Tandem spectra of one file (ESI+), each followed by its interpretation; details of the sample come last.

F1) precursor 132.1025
117.055,7;77.038,20;64.019,5;59.071,17;58.066,100 = C3H8N+ (C3H6O2 lost);56.943,9.
Annotation: The ion is C6H14NO2+. This scan alone may not settle the call. (p = 0.95). It comes off at 1.5 min.

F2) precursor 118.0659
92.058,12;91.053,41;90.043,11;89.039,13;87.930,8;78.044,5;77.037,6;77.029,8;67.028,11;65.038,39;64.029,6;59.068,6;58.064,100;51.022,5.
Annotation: The ion is C8H8N+. It comes off at 1.6 min.

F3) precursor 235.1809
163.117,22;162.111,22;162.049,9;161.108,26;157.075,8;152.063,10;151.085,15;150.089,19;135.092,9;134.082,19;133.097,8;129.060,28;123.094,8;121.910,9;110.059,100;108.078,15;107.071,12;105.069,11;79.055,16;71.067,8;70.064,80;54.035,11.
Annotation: Fragments with one fitting formula: 79.055 C6H7+, 70.064 C4H8N+, 54.035 C3H4N+. Possible markers: 70.064 (proline immonium). Candidate ion formulas, none certain: C14H23N2O+ 0.18. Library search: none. It comes off at 1.6 min.

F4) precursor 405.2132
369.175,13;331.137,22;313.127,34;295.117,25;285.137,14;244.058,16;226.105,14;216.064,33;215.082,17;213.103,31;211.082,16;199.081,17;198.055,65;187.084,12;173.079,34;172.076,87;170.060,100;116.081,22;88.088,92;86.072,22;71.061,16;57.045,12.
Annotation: Fragments with one fitting formula: 88.088 C3H10N3+, 71.061 C3H7N2+, 57.045 C2H5N2+. Formula: undetermined. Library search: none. It comes off at 1.7 min.

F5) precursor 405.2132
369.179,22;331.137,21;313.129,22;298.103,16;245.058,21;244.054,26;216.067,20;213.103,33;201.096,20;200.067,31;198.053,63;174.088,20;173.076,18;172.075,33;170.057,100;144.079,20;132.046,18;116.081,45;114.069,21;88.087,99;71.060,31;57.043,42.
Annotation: Fragments with one fitting formula: 116.081 C4H10N3O+, 88.087 C3H10N3+, 71.060 C3H7N2+, 57.043 C2H5N2+. Formula: undetermined. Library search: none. It comes off at 1.7 min.

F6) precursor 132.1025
91.054,11;79.052,6;77.037,15;60.082,5 = C3H10N+ (C3H4O2 lost);59.073,12;58.065,100 = C3H8N+ (C3H6O2 lost);56.049,4 = C3H6N+ (C3H8O2 lost);53.013,5;51.023,5 = C4H3+ (C2H11NO2 lost).
Annotation: Likely formula C6H13NO2 ([M+H]+, ion C6H14NO2+). (p = 0.72). It comes off at 1.7 min.
Candidates, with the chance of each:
Alanine betaine, CC(C(=O)[O-])[N+](C)(C)C as [M+H]+ (32%)
(2-methoxy-2-oxoethyl)-trimethylazanium, COC(=O)C[N+](C)(C)C as [M]+ (7%)
Beta-alanine betaine, C[N+](C)(C)CCC(=O)[O-] as [M+H]+ (4%)
(3-hydroxy-2-oxopropyl)-trimethylazanium, C[N+](C)(C)CC(=O)CO as [M]+ (4%)
something else (53%)

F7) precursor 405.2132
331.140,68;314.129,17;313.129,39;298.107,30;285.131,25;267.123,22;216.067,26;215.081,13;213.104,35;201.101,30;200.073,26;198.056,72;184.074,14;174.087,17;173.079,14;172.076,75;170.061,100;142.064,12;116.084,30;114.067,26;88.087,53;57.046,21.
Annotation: Fragments with one fitting formula: 88.087 C3H10N3+, 57.046 C2H5N2+. Formula: undetermined. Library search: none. It comes off at 1.7 min.

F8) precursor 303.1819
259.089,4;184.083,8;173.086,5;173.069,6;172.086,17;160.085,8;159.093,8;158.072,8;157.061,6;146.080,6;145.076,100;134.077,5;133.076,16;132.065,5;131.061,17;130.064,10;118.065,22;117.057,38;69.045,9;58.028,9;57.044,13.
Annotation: Fragments with one fitting formula: 69.045 C3H5N2+, 58.028 C2H4NO+, 57.044 C2H5N2+. Formula: undetermined. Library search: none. It comes off at 1.7 min.

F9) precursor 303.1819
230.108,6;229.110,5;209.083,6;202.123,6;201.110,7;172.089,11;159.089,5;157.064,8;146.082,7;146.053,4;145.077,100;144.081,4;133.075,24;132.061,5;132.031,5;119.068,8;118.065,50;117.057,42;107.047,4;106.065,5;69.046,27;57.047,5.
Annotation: Fragments with one fitting formula: 106.065 C7H8N+, 69.046 C3H5N2+. Formula: undetermined. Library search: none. It comes off at 1.7 min.

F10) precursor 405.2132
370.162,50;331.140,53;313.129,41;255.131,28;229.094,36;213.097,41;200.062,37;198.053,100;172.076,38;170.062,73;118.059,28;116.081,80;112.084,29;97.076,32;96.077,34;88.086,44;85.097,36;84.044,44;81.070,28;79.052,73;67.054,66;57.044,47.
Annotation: Fragments with one fitting formula: 116.081 C4H10N3O+, 88.086 C3H10N3+, 81.070 C6H9+, 57.044 C2H5N2+. Formula: undetermined. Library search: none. It comes off at 1.7 min.

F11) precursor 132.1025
77.041,10;59.072,20;58.066,100 = C3H8N+ (C3H6O2 lost);56.942,6;51.022,9 = C4H3+ (C2H11NO2 lost).
Annotation: Likely formula C6H13NO2 ([M+H]+, ion C6H14NO2+). (p = 0.73). It comes off at 1.8 min.
Candidates, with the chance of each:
Alanine betaine, CC(C(=O)[O-])[N+](C)(C)C as [M+H]+ (33%)
(2-methoxy-2-oxoethyl)-trimethylazanium, COC(=O)C[N+](C)(C)C as [M]+ (7%)
Beta-alanine betaine, C[N+](C)(C)CCC(=O)[O-] as [M+H]+ (4%)
(3-hydroxy-2-oxopropyl)-trimethylazanium, C[N+](C)(C)CC(=O)CO as [M]+ (4%)
something else (52%)

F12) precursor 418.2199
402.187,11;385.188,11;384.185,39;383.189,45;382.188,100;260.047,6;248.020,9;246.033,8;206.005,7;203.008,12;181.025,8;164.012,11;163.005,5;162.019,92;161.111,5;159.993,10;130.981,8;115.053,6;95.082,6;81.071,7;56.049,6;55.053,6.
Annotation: Fragments with one fitting formula: 81.071 C6H9+, 56.049 C3H6N+, 55.053 C4H7+. Formula: undetermined. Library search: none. It comes off at 1.8 min.

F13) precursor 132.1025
79.057,5;77.039,16;65.038,11 = C5H5+ (CH9NO2 lost);59.072,9;58.066,100 = C3H8N+ (C3H6O2 lost);51.022,15 = C4H3+ (C2H11NO2 lost).
Annotation: Likely formula C6H13NO2 ([M+H]+, ion C6H14NO2+). (p = 0.73). It comes off at 1.8 min.
Candidates, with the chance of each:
Alanine betaine, CC(C(=O)[O-])[N+](C)(C)C as [M+H]+ (33%)
(2-methoxy-2-oxoethyl)-trimethylazanium, COC(=O)C[N+](C)(C)C as [M]+ (7%)
Beta-alanine betaine, C[N+](C)(C)CCC(=O)[O-] as [M+H]+ (4%)
(3-hydroxy-2-oxopropyl)-trimethylazanium, C[N+](C)(C)CC(=O)CO as [M]+ (4%)
something else (52%)

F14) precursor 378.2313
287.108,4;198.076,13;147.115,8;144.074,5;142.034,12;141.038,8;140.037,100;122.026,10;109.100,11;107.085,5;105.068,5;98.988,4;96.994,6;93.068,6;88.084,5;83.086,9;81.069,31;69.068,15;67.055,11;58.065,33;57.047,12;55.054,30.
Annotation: Fragments with one fitting formula: 83.086 C6H11+, 67.055 C5H7+, 58.065 C3H8N+, 55.054 C4H7+. Formula: undetermined. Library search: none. It comes off at 1.9 min.

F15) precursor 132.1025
104.064,5;79.053,4 = C6H7+ (2 H2O + NH3 lost);77.039,14;63.020,4;59.072,5;58.065,100 = C3H8N+ (C3H6O2 lost);53.038,8 = C4H5+ (C2H9NO2 lost);51.022,11 = C4H3+ (C2H11NO2 lost).
Annotation: Likely formula C6H13NO2 ([M+H]+, ion C6H14NO2+). (p = 0.72). It comes off at 1.9 min.
Candidates, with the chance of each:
Alanine betaine, CC(C(=O)[O-])[N+](C)(C)C as [M+H]+ (32%)
(2-methoxy-2-oxoethyl)-trimethylazanium, COC(=O)C[N+](C)(C)C as [M]+ (7%)
Beta-alanine betaine, C[N+](C)(C)CCC(=O)[O-] as [M+H]+ (4%)
(3-hydroxy-2-oxopropyl)-trimethylazanium, C[N+](C)(C)CC(=O)CO as [M]+ (4%)
something else (53%)

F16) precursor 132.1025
77.039,20;65.036,5;63.024,5;60.079,9;59.072,11;58.065,100 = C3H8N+ (C3H6O2 lost).
Annotation: The ion is C6H14NO2+. This scan alone may not settle the call. (p = 0.98). It comes off at 1.9 min.
Candidates, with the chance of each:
Alanine betaine, CC(C(=O)[O-])[N+](C)(C)C as [M+H]+ (30%)
(2-methoxy-2-oxoethyl)-trimethylazanium, COC(=O)C[N+](C)(C)C as [M]+ (6%)
Beta-alanine betaine, C[N+](C)(C)CCC(=O)[O-] as [M+H]+ (4%)
(3-hydroxy-2-oxopropyl)-trimethylazanium, C[N+](C)(C)CC(=O)CO as [M]+ (3%)
something else (57%)

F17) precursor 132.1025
89.038,4;77.038,14;63.021,4 = C5H3+ (CH11NO2 lost);59.072,10;58.064,100 = C3H8N+ (C3H6O2 lost);51.938,7.
Annotation: The ion is C6H14NO2+. This scan alone may not settle the call. (p = 0.97). It comes off at 2.0 min.
Candidates, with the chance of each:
Alanine betaine, CC(C(=O)[O-])[N+](C)(C)C as [M+H]+ (30%)
(2-methoxy-2-oxoethyl)-trimethylazanium, COC(=O)C[N+](C)(C)C as [M]+ (6%)
Beta-alanine betaine, C[N+](C)(C)CCC(=O)[O-] as [M+H]+ (4%)
(3-hydroxy-2-oxopropyl)-trimethylazanium, C[N+](C)(C)CC(=O)CO as [M]+ (3%)
something else (57%)

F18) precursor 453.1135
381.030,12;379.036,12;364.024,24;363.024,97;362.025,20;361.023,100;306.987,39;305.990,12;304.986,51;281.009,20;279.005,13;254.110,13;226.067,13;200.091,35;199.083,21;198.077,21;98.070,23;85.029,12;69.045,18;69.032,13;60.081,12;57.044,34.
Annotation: Fragments with one fitting formula: 85.029 C4H5O2+, 69.045 C3H5N2+, 60.081 C3H10N+, 57.044 C2H5N2+. Formula: undetermined. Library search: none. It comes off at 2.0 min.

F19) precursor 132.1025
117.056,4;91.052,6;77.037,16;73.025,7;65.037,5;59.069,15;58.064,100 = C3H8N+ (C3H6O2 lost);51.020,5.
Annotation: The ion is C6H14NO2+. This scan alone may not settle the call. (p = 0.97). It comes off at 2.0 min.

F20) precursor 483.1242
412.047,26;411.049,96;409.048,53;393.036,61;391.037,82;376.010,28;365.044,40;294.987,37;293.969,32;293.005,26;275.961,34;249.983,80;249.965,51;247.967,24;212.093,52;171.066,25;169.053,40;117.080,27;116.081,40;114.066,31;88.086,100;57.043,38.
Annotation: Fragments with one fitting formula: 88.086 C3H10N3+. Formula: undetermined. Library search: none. It comes off at 2.0 min.

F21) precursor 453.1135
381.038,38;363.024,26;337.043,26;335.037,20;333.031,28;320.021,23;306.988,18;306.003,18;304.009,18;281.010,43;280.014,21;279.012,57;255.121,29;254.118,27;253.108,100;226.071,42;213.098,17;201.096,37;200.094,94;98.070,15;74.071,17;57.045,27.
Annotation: Fragments with one fitting formula: 74.071 C2H8N3+, 57.045 C2H5N2+. Formula: undetermined. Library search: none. It comes off at 2.1 min.

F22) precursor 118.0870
94.043,6;92.060,8;91.054,10;80.049,7;78.043,4;78.030,5;77.040,17;74.920,4;67.028,19;65.039,7 = C5H5+ (2 H2O + NH3 lost);59.068,8;58.065,100 = C3H8N+ (C2H4O2 lost);55.934,6;53.038,7 = C4H5+ (CH7NO2 lost);51.023,25 = C4H3+ (CH9NO2 lost).
Annotation: The ion is C5H12NO2+. This scan alone may not settle the call. (p = 0.95). It comes off at 2.1 min.

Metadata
Study organism: Marine sponges, algae and tunicates
Study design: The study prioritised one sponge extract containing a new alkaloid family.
Sample metadata: method: UPLC-QTOF MS/MS, Agilent 6545; material: marine sponge n-BuOH extract; extract: n-BuOH partition of EtOH extract
Data set: Marine Specimens Lab
